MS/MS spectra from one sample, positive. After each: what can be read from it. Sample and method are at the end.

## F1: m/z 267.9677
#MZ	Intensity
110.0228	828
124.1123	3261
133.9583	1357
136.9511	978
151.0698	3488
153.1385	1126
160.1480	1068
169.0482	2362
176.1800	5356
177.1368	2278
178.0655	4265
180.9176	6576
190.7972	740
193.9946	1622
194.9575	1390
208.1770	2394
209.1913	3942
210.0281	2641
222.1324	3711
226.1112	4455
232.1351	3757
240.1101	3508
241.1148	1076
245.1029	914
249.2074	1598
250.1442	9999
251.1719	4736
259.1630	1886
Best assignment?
No formula scored well. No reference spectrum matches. RT = 15.4 min

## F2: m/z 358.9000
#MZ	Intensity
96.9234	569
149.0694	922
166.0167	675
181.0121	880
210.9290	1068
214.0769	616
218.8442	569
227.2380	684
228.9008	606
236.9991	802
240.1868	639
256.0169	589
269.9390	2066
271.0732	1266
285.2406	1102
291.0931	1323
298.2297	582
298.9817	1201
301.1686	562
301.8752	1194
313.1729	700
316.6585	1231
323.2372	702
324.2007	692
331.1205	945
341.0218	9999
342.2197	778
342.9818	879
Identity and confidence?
Likely inorganic or metal-containing ion. This scan alone may not settle the call. RT = 15.4 min

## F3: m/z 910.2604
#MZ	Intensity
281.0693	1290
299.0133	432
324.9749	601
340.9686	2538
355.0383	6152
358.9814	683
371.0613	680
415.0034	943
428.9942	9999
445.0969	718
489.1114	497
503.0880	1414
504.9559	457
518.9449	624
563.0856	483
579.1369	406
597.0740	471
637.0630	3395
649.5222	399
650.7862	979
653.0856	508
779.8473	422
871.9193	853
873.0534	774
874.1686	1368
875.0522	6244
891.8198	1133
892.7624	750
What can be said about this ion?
Likely siloxane background ion. This scan alone may not settle the call. RT = 17.0 min

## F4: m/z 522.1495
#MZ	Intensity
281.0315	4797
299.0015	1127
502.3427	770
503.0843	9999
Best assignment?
Likely siloxane background ion. This scan alone may not settle the call. RT = 17.7 min

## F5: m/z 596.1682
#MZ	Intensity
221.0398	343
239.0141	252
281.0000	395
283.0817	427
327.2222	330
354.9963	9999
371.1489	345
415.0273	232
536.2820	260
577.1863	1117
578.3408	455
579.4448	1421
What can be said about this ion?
Likely siloxane background ion. This scan alone may not settle the call. RT = 19.7 min

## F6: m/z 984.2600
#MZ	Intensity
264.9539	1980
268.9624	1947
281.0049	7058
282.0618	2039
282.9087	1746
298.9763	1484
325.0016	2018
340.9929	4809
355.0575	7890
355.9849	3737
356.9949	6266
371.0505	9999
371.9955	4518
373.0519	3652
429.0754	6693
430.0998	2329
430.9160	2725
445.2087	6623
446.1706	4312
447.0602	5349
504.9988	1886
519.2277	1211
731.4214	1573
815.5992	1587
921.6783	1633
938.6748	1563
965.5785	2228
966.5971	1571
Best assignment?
Likely siloxane background ion. This scan alone may not settle the call. RT = 21.8 min

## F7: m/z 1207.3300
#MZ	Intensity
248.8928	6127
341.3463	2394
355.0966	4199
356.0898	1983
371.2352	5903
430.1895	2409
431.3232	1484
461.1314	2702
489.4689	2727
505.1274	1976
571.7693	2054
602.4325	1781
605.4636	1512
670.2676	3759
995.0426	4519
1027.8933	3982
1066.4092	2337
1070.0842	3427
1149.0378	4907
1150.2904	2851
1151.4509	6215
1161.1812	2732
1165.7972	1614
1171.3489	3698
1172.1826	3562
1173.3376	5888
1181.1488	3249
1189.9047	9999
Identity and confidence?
Losses from the precursor: H2S to 1173.3376, HCl to 1171.3489. No formula scored well. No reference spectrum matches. RT = 21.9 min

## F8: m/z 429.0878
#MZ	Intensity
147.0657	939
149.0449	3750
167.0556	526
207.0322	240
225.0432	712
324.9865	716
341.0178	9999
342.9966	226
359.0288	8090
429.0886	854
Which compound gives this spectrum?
Likely siloxane background ion. RT = 22.7 min

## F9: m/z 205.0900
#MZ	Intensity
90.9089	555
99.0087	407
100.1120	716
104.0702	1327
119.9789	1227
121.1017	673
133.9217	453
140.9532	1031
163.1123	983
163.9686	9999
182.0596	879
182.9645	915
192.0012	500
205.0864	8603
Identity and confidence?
No formula scored well. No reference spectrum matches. RT = 23.5 min

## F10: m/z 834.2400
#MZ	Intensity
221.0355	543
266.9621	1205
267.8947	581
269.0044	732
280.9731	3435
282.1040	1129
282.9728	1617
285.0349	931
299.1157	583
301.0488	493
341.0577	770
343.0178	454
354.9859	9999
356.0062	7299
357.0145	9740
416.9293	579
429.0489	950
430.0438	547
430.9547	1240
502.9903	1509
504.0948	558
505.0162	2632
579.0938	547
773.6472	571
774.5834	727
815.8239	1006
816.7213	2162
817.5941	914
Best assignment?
Likely siloxane background ion. This scan alone may not settle the call. RT = 24.3 min

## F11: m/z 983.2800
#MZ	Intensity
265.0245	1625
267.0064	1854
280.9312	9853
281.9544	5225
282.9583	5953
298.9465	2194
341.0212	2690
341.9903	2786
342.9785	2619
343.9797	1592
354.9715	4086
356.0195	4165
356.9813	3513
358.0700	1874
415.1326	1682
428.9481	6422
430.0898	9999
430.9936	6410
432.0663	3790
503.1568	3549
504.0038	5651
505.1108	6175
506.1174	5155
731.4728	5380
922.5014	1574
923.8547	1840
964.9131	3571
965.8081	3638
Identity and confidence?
Best ion formula, uncertain: C43H52NO25+. What was isolated is the M+1 isotope of that ion. RT = 24.8 min

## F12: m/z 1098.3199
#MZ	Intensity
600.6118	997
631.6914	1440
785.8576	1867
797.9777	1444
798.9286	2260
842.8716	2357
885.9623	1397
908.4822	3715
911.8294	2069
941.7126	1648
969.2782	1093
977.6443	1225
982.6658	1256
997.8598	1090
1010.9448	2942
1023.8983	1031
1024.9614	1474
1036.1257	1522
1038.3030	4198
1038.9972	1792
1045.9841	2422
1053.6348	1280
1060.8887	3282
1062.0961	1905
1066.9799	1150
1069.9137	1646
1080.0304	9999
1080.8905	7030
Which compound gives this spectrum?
Losses from the precursor: C2H4O2 to 1038.3030, C5H7NO3 to 969.2782. No formula scored well. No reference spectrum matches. RT = 25.2 min

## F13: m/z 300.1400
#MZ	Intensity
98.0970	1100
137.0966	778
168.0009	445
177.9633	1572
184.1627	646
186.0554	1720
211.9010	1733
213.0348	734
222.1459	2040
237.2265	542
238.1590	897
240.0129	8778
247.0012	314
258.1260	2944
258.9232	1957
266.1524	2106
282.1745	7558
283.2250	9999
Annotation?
Losses from the precursor: H2S to 266.1524. By mass alone: 137.0966 C9H13O+, 98.0970 C6H12N+. No formula scored well. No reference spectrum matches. RT = 27.2 min

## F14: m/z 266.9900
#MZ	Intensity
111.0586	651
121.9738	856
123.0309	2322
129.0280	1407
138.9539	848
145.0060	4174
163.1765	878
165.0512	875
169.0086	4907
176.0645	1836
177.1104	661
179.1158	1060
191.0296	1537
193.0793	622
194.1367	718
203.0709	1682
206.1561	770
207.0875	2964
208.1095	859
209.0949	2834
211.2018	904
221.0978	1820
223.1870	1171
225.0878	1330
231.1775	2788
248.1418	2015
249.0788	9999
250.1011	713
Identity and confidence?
Likely inorganic or metal-containing ion. This scan alone may not settle the call. RT = 29.4 min

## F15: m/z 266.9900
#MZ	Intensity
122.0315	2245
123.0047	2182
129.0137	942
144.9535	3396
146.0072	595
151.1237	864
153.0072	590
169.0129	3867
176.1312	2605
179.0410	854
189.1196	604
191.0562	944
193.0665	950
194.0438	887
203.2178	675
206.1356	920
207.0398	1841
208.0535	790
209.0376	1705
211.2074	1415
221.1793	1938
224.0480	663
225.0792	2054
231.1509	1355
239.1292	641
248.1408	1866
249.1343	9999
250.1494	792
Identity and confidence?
Likely inorganic or metal-containing ion. This scan alone may not settle the call. RT = 34.0 min

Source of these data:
MS platform: LTQ Velos ETD
Run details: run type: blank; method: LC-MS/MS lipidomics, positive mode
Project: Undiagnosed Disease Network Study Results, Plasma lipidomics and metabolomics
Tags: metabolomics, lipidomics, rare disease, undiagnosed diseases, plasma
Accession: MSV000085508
